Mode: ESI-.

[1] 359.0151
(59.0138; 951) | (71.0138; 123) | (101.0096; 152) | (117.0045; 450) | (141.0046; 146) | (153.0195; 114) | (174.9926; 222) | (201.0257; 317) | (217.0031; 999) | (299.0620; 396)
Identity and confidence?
Fragments with one fitting formula: 71.0138 C3H3O2-, 59.0138 C2H3O2-. Collision energy 27.5.

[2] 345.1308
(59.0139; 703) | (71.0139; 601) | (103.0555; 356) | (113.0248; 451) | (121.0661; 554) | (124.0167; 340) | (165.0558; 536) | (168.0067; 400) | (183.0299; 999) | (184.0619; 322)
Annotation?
Fragments with one fitting formula: 121.0661 C8H9O-, 113.0248 C5H5O3-, 103.0555 C8H7-, 71.0139 C3H3O2-, 59.0139 C2H3O2-. Formula candidates: C14H21N2O8- (89% of fragment height). Collision energy 27.5.

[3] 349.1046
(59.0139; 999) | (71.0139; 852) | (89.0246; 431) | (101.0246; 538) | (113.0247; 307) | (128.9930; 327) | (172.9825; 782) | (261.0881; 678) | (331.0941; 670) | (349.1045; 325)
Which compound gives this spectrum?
Mass differences fit H2O to 331.0941. Ion C16H17N2O7-, likely [M-H]- of C16H18N2O7; structure open. (p = 0.71). Collision energy 27.5.
Structure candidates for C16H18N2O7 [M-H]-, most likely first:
Cc1cc(OC2OC(C(=O)O)C(O)C(O)C2O)n(-c2ccccc2)n1 0.38
OCC1OC(c2nc(-c3ccc4c(c3)CCO4)no2)C(O)C(O)C1O 0.04
none of these 0.58

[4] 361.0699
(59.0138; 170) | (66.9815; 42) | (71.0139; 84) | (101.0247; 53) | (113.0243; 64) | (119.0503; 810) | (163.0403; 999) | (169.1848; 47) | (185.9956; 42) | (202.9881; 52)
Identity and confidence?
[M+Cl]- of C15H18O8; a weak lead is O=C(O)C=Cc1ccccc1OC1OC(CO)C(O)C(O)C1O or something close to it. (p = 0.68). Collision energy 27.5.
Structure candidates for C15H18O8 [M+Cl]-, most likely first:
O=C(O)C=Cc1ccccc1OC1OC(CO)C(O)C(O)C1O 0.68
O=C(O)C=Cc1ccc(OC2OC(CO)C(O)C(O)C2O)cc1 0.08
O=C(C=Cc1ccccc1O)OC1OC(CO)C(O)C(O)C1O 0.06
Coumaroyl Hexoside, O=C(C=Cc1ccc(O)cc1)OC1OC(CO)C(O)C(O)C1O 0.03
none of these 0.15

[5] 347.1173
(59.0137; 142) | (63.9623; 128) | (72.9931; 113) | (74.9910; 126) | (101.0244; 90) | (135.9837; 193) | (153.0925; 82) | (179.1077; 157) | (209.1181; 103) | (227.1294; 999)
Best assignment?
Fragments with one fitting formula: 101.0244 C4H5O3-, 72.9931 C2HO3-, 59.0137 C2H3O2-. Formula candidates: C15H23O7S- (81% of fragment height). Collision energy 27.5.

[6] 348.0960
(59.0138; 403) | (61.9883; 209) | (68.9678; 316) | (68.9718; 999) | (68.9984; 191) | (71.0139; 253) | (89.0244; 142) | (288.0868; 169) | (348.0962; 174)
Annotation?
Fragments with one fitting formula: 89.0244 C3H5O3-, 71.0139 C3H3O2-, 59.0138 C2H3O2-. Collision energy 27.5.

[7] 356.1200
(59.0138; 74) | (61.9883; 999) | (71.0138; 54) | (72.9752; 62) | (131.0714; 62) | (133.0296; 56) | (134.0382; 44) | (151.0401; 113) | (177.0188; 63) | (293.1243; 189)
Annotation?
Fragments with one fitting formula: 131.0714 C6H11O3-, 71.0138 C3H3O2-, 59.0138 C2H3O2-. Formula candidates: C12H22NO11- (74% of fragment height). Collision energy 27.5.

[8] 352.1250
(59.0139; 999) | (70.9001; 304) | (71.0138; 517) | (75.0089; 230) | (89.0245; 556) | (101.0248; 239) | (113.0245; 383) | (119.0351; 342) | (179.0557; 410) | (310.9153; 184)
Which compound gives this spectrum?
Peaks explained: 89.0245 C3H5O3-, 71.0138 C3H3O2-, 59.0139 C2H3O2-. Ion C13H22NO10-, likely [M-H]- of C13H23NO10; structure open. (p = 0.90). Collision energy 27.5.
Structure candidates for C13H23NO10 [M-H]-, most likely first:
OCC1OC(OC2CN3C(O)C(O)C(O)C3C2O)C(O)C(O)C1O 0.08
CC(=O)NC1C(O)OC(CO)C(OC2OC(CO)C(O)C2O)C1O 0.06
CC(=O)NC1C(O)COC(OC2OC(CO)C(O)C(O)C2O)C1O 0.04
none of these 0.82

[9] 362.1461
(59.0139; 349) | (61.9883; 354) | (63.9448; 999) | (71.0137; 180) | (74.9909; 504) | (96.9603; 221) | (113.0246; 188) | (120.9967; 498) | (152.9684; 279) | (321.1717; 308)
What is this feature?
Formula candidates: C16H28NO4S2- (74% of fragment height). Under C16H28NO4S2-: fragments: 152.9684 C3H5O3S2-, 120.9967 C3H5O3S-, 74.9909 C2H3OS-, 59.0139 C2H3O2-. Collision energy 27.5.

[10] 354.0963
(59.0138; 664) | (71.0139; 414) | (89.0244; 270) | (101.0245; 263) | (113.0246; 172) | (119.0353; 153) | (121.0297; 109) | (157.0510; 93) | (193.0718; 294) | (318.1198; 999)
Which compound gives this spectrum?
Mass differences fit HCl to 318.1198. Best ion formula, uncertain: C13H21ClNO8-. (p = 0.83). Collision energy 27.5.

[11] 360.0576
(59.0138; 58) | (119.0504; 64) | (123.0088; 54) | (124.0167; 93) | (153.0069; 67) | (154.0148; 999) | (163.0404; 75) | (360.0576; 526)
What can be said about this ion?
Fragments with one fitting formula: 154.0148 C6H4NO4-, 59.0138 C2H3O2-. Collision energy 27.5.

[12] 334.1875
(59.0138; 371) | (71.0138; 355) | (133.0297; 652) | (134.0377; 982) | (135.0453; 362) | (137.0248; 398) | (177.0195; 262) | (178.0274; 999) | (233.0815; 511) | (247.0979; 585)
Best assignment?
Fragments with one fitting formula: 71.0138 C3H3O2-, 59.0138 C2H3O2-. Collision energy 27.5.

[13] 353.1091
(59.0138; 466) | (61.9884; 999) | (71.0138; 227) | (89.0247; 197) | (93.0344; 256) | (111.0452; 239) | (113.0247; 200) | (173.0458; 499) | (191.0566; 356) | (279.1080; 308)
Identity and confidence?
Mass differences fit C6H10O5 to 191.0566, C6H12O6 to 173.0458. Peaks explained: 173.0458 C7H9O5-, 59.0138 C2H3O2-. The ion is C13H21O11-. Likely class: Organooxygen compounds. (p = 1.00). Collision energy 27.5.

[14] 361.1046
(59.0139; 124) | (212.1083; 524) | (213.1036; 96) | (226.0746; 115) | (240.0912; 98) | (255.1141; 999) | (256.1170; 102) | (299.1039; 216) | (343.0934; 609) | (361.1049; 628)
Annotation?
Ion C17H17N2O7-, likely [M-H]- of C17H18N2O7; structure open. (p = 0.76). Collision energy 27.5.

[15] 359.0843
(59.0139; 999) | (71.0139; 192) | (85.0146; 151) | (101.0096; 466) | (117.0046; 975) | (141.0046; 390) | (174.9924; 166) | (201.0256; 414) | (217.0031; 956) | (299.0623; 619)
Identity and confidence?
Fragments with one fitting formula: 71.0139 C3H3O2-, 59.0139 C2H3O2-. Collision energy 27.5.

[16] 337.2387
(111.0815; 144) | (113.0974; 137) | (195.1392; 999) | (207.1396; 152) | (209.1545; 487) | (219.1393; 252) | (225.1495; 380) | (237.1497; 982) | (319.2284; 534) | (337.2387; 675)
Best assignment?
Mass differences fit H2O to 319.2284. A weak lead: FA 20:3;O2, C20H34O4, [M-H]-. (p = 0.50). Collision energy 27.5.

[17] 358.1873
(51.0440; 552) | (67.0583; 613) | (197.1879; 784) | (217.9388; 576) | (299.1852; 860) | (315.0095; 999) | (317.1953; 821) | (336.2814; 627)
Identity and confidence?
Best ion formula, uncertain: C17H28NO7-. Some main peaks are unassigned, so the spectrum may be mixed. Collision energy 27.5.

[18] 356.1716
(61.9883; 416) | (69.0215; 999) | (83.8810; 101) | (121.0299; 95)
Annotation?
Best ion formula, uncertain: C17H26NO7-. (p = 0.88). Collision energy 27.5.

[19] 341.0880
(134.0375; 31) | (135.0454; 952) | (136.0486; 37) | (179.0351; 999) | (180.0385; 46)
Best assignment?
Mass differences fit C6H10O5 to 179.0351. Likely Caffeic acid 3-glucoside, O=C(O)C=Cc1ccc(O)c(OC2OC(CO)C(O)C(O)C2O)c1 or a close isomer (C15H18O9, [M-H]-). (p = 0.87). Collision energy 27.5.
Structure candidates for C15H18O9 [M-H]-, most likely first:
Glucocaffeic acid, O=C(O)C=Cc1ccc(OC2OC(CO)C(O)C(O)C2O)c(O)c1 0.10
Caffeic acid hexoside, O=C(C=Cc1ccc(O)c(O)c1)OC1OC(CO)C(O)C(O)C1O 0.10
Caffeic acid 3-glucoside, O=C(O)C=Cc1ccc(O)c(OC2OC(CO)C(O)C(O)C2O)c1 0.06
none of these 0.74

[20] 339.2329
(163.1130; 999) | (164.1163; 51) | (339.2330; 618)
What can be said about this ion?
Likely 2,2`-Methylenebis(6-tert-butyl-p-cresol), Cc1cc(Cc2cc(C)cc(C(C)(C)C)c2O)c(O)c(C(C)(C)C)c1 (C23H32O2, [M-H]-). (p = 0.88). Collision energy 27.5.
Structure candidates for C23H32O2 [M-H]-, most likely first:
2,2`-Methylenebis(6-tert-butyl-p-cresol), Cc1cc(Cc2cc(C)cc(C(C)(C)C)c2O)c(O)c(C(C)(C)C)c1 0.88
none of these 0.12

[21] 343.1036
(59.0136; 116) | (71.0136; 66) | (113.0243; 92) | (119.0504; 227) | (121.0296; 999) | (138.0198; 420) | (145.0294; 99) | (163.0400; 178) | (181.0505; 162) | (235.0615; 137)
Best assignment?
Mass differences fit C6H10O5 to 181.0505, C6H12O6 to 163.0400. Ion C15H19O9-, likely [M-H]- of C15H20O9; structure open. (p = 0.86). Collision energy 27.5.

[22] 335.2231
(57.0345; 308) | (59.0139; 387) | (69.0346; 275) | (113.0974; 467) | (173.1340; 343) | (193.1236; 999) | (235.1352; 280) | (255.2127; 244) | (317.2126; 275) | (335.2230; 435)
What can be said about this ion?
Mass differences fit H2O to 317.2126. Ion C20H31O4-, likely [M-H]- of C20H32O4; structure open. (p = 0.98). Collision energy 27.5.

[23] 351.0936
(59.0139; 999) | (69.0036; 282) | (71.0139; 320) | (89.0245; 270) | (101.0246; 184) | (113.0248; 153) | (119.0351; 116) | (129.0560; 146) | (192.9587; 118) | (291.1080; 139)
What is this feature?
Ion C13H19O11-, likely [M-H]- of C13H20O11; structure open. (p = 0.80). Collision energy 27.5.

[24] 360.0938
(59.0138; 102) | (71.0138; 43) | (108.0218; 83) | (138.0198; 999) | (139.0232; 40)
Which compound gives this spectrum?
Fragment formulas: 138.0198 C6H4NO3-, 59.0138 C2H3O2-. [M+CH3COO]- of C12H15NO8; a weak lead is p-Nitrophenyl-alpha-galactopyranoside, O=[N+]([O-])c1ccc(OC2OC(CO)C(O)C(O)C2O)cc1 or something close to it. (p = 0.51). Collision energy 27.5.
Structure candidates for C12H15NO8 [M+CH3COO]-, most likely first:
p-Nitrophenyl-alpha-galactopyranoside, O=[N+]([O-])c1ccc(OC2OC(CO)C(O)C(O)C2O)cc1 0.51
O=[N+]([O-])c1ccccc1OC1OC(CO)C(O)C(O)C1O 0.24
none of these 0.25

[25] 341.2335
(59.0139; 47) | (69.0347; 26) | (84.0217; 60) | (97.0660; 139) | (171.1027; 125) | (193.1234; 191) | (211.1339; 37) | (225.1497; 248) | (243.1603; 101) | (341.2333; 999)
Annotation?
A weak lead: FA 18:2;O3 methyl ester, C19H34O5, [M-H]-. (p = 0.57). Collision energy 27.5.

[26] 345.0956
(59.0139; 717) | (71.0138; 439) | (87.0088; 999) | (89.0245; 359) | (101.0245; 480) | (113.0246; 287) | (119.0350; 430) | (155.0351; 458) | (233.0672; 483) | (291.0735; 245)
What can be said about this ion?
Fragments with one fitting formula: 113.0246 C5H5O3-, 101.0245 C4H5O3-, 89.0245 C3H5O3-, 87.0088 C3H3O3-, 71.0138 C3H3O2-, 59.0139 C2H3O2-. Formula candidates: C11H22O10P- (90% of fragment height). Collision energy 27.5.

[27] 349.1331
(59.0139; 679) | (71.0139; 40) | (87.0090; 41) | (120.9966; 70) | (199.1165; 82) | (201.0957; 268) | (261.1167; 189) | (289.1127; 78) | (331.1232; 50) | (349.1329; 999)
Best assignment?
Mass differences fit C2H4O2 to 289.1127. Best ion formula, uncertain: C15H25O7S-. (p = 0.63). Collision energy 27.5.

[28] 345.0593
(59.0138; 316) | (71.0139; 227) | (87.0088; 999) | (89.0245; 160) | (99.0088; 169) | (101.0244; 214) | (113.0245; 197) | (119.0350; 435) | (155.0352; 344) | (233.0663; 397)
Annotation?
Main product ions: 155.0352 C7H7O4-, 119.0350 C4H7O4-, 101.0244 C4H5O3-, 87.0088 C3H3O3-, 71.0139 C3H3O2-, 59.0138 C2H3O2-. Ion C11H18ClO10-, likely [M+Cl]- of C11H18O10; structure open. (p = 0.77). Collision energy 27.5.

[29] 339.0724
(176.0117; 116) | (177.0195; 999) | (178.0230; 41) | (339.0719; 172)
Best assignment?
Mass differences fit C6H10O5 to 177.0195. [M-H]- of C15H16O9; a weak lead is Esculin, O=c1ccc2cc(OC3OC(CO)C(O)C(O)C3O)c(O)cc2o1 or something close to it. (p = 0.51). Collision energy 27.5.
Structure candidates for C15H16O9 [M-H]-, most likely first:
Esculin, O=c1ccc2cc(OC3OC(CO)C(O)C(O)C3O)c(O)cc2o1 0.51
Cichoriin, O=c1ccc2cc(O)c(OC3OC(CO)C(O)C(O)C3O)cc2o1 0.06
Daphnin, O=c1ccc2ccc(OC3OC(CO)C(O)C(O)C3O)c(O)c2o1 0.04
none of these 0.39

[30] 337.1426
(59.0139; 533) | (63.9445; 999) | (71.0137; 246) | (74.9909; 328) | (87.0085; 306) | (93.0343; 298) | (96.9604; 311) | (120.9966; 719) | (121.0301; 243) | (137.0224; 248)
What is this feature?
Fragments with one fitting formula: 87.0085 C3H3O3-, 71.0137 C3H3O2-, 59.0139 C2H3O2-. Collision energy 27.5.

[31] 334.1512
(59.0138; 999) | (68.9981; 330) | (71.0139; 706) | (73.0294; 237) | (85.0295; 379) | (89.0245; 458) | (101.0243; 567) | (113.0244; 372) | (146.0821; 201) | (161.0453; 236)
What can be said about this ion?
Ion C14H24NO8-, likely [M+HCOO]- of C13H23NO6; structure open. (p = 0.76). Collision energy 27.5.

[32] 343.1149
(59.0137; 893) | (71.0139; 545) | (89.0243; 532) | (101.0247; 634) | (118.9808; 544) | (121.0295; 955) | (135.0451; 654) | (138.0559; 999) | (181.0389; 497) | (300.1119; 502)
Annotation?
Best ion formula, uncertain: C14H19N2O8-. (p = 0.73). Collision energy 27.5.

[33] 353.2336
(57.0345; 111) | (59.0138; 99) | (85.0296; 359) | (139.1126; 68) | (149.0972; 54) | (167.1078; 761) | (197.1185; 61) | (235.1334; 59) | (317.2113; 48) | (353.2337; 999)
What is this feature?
A weak lead: FA 20:3;O3, C20H34O5, [M-H]-. (p = 0.61). Collision energy 27.5.

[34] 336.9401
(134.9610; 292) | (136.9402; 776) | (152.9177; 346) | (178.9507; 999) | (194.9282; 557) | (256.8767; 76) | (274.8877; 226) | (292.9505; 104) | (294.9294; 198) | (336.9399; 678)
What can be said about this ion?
Likely inorganic or metal-containing ion. (p = 0.80). Collision energy 27.5.

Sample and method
Organism listed for the study: Lygodium japonicum
Mass spectrometer: Q Exactive
Title: Reference metabolome of Lygodium japonicum, several tissues, redundant spectra removed
